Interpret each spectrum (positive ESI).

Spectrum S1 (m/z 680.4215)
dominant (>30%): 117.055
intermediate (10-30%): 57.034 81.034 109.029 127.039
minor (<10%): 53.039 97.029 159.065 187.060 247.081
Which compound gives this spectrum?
Candidate ion formulas, none certain: C33H62NO13+ 0.66. Top candidate: [M+NH4]+ of C33H58O13. Under C33H62NO13+: fragments: 247.081 C10H15O7+, 187.060 C8H11O5+, 159.065 C7H11O4+, 127.039 C6H7O3+, 117.055 C5H9O3+, 109.029 C6H5O2+, 97.029 C5H5O2+, 81.034 C5H5O+, 57.034 C3H5O+, 53.039 C4H5+. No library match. Collision energy 27.5.

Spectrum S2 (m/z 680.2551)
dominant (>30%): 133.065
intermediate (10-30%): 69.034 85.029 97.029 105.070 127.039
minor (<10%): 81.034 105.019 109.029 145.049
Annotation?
Best ion formula, uncertain: C32H42NO15+. Estimated probability 0.59. Collision energy 27.5.
Fragment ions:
145.049 C6H9O4+
133.065 C9H9O+
127.039 C6H7O3+
109.029 C6H5O2+
105.070 C8H9+
105.019 C3H5O4+
97.029 C5H5O2+
85.029 C4H5O2+
81.034 C5H5O+
69.034 C4H5O+

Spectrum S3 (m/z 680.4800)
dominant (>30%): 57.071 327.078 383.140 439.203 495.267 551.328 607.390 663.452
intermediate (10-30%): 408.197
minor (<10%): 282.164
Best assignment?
Likely Tris(2,4-di-tert-butylphenyl)phosphate, CC(C)(C)c1ccc(OP(=O)(Oc2ccc(C(C)(C)C)cc2C(C)(C)C)Oc2ccc(C(C)(C)C)cc2C(C)(C)C)c(C(C)(C)C)c1 (C42H63O4P, [M+NH4]+). Estimated probability 0.71. Collision energy 27.5.
Chance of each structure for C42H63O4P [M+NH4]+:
Tris(2,4-di-tert-butylphenyl)phosphate, CC(C)(C)c1ccc(OP(=O)(Oc2ccc(C(C)(C)C)cc2C(C)(C)C)Oc2ccc(C(C)(C)C)cc2C(C)(C)C)c(C(C)(C)C)c1 (0.71)
something else (0.29)
Fragment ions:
607.390 C38H56O4P+
551.328 C34H48O4P+
495.267 C30H40O4P+
439.203 C26H32O4P+
383.140 C22H24O4P+
327.078 C18H16O4P+
57.071 C4H9+ (piece *C(C)(C)C)

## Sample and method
Study organism: Ginkgo biloba
Instrument: Q Exactive
Dataset: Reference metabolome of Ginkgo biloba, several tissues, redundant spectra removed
